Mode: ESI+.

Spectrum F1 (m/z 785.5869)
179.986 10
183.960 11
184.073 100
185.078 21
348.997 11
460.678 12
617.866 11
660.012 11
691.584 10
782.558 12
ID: Best ion formula, uncertain: C44H83NO8P+. What was isolated is the M+1 isotope of that ion. (p = 0.53). It comes off at 433 s.

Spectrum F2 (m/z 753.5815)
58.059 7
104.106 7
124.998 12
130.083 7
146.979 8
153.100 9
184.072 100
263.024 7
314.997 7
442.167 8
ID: Best ion formula, uncertain: C41H83N2NaO6P+. Another ion of the same compound would help confirm this. (p = 0.85). It comes off at 485 s.
Peak assignments: 153.100 C6H14N2NaO+; 104.106 C5H14NO+

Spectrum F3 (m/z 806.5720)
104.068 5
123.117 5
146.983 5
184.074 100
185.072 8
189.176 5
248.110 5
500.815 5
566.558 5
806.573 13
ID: Probably PC 38:6, C46H80NO8P, as [M+H]+. (p = 0.74). It comes off at 511 s.
Peak assignments: 806.573 C46H81NO8P+ (precursor); 146.983 C4H4O4P+; 123.117 C9H15+

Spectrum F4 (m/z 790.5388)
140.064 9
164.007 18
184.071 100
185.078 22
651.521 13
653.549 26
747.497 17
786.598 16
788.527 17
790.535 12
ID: Best ion formula, uncertain: C45H77NO8P+. It comes off at 556 s.

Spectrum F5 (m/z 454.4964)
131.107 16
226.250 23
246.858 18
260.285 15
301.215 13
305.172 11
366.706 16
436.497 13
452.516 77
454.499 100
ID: Best ion formula, uncertain: C30H64NO+. This spectrum alone may not be enough to confirm it. Much of the strong signal is not assigned to this ion. It comes off at 578 s.

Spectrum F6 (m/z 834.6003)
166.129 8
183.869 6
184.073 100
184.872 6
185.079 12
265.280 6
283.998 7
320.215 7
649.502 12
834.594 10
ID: Probably PC 40:6, C48H84NO8P, as [M+H]+. (p = 0.74). It comes off at 597 s.

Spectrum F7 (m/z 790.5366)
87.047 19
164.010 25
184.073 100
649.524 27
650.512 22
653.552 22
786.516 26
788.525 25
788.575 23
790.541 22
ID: Best ion formula, uncertain: C45H77NO8P+. (p = 0.74). It comes off at 625 s.
Peak assignments: 790.541 C45H77NO8P+ (precursor); 653.552 C43H73O4+; 649.524 C43H69O4+; 164.010 C4H7NO4P+

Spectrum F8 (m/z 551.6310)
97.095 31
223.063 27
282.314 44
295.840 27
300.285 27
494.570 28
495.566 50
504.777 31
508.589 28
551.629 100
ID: Best ion formula, uncertain: C38H80N+. What was isolated is the M+1 isotope of that ion. It comes off at 664 s.

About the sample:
Acquired on: maXis
Study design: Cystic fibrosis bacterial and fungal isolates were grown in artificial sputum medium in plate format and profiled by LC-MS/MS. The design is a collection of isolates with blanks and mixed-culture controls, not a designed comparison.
Sample metadata: run type: blank
Project: CF Strains ASM Media
